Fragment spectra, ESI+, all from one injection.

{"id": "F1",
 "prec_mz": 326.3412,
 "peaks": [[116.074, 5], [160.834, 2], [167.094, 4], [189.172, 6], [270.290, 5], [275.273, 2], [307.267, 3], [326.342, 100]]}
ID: Composition C21H44NO+; not identified further. This scan alone may not settle the call. Retention time: 519 s.

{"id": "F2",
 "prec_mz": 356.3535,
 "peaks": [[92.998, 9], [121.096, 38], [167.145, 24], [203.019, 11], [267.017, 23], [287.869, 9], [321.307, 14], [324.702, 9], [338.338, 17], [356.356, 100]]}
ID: Ion formula probably C22H46NO2+. This scan alone may not settle the call. Retention time: 508 s.

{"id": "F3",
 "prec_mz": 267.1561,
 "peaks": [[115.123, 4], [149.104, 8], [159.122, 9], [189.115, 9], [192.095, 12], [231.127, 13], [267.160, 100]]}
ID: Ion formula probably C15H23O4+. This scan alone may not settle the call. Retention time: 512 s.

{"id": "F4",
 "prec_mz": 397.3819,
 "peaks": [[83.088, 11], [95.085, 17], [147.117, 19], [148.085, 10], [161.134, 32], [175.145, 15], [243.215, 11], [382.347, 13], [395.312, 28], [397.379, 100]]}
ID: Ion formula probably C29H49+. Retention time: 495 s.

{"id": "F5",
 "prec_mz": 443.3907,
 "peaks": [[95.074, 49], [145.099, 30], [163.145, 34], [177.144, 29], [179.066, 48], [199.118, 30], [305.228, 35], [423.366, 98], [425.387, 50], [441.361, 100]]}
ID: Ion formula probably C30H51O2+. This scan alone may not settle the call. Much of the strong signal is not assigned to this ion. Retention time: 509 s.

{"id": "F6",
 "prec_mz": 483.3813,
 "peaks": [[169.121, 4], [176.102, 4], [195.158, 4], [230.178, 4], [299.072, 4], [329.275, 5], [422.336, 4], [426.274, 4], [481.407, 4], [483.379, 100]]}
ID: Ion formula probably C30H52NaO3+. Another ion of the same compound would help confirm this. Retention time: 508 s.

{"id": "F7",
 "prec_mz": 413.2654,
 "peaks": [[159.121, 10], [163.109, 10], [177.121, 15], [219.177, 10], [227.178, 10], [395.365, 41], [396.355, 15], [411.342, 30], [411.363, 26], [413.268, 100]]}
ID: Ion formula probably C24H38NaO4+. This scan alone may not settle the call. Retention time: 505 s.

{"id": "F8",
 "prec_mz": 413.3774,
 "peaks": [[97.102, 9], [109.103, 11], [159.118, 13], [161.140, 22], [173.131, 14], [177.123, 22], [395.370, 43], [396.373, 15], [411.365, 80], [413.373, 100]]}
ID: Precursor loses H2O to 395.370. Peaks explained: 395.370 C29H47+, 173.131 C13H17+, 159.118 C12H15+, 97.102 C7H13+. Ion formula probably C29H49O+. Retention time: 506 s.

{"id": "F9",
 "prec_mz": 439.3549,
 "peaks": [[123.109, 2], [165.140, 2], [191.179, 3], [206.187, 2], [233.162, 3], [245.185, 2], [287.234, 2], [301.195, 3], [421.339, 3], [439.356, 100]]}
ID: Ion formula probably C30H47O2+. This scan alone may not settle the call. Retention time: 498 s.

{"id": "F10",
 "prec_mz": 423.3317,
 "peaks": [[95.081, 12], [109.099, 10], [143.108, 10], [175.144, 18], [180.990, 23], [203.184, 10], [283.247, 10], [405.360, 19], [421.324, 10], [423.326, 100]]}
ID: Small ions: 143.108 C8H15O2+. Retention time: 510 s.

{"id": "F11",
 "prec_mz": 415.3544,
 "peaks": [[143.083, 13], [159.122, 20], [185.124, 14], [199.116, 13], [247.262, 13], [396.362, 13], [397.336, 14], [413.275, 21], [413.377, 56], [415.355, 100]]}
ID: Ion formula probably C28H47O2+. This scan alone may not settle the call. Much of the strong signal is not assigned to this ion. Retention time: 518 s.

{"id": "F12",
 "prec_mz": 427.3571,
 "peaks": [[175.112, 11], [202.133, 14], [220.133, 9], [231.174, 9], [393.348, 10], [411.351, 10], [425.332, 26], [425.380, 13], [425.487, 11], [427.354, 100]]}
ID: Ion formula probably C29H47O2+. This scan alone may not settle the call. Retention time: 507 s.

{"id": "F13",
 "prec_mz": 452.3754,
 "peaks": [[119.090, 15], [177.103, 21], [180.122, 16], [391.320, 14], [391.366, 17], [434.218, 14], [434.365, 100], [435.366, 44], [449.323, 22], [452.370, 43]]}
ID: Precursor loses H2O to 434.365. Ion formula probably C27H50NO4+. This scan alone may not settle the call. Retention time: 495 s.

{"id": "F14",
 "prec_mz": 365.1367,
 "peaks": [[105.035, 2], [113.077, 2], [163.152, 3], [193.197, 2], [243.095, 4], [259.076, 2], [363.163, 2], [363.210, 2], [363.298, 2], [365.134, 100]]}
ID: Ion formula probably C20H22NaO5+. Another ion of the same compound would help confirm this. Retention time: 514 s.

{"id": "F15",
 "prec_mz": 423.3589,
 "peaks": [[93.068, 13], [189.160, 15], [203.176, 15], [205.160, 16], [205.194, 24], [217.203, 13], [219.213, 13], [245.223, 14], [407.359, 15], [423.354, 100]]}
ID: Tentative formulas, best first: C25H47N2O3+ (54% of fragment height). Retention time: 500 s.

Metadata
Organism: Homo sapiens
Instrument: maXis
Preparation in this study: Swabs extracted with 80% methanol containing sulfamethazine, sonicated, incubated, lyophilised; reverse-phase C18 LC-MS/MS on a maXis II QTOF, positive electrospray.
Material: skin swab
Treatment: decomposition of donor body outdoors
Extract: 80% methanol
Method: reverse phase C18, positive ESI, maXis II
Clinical group: deceased
Dataset: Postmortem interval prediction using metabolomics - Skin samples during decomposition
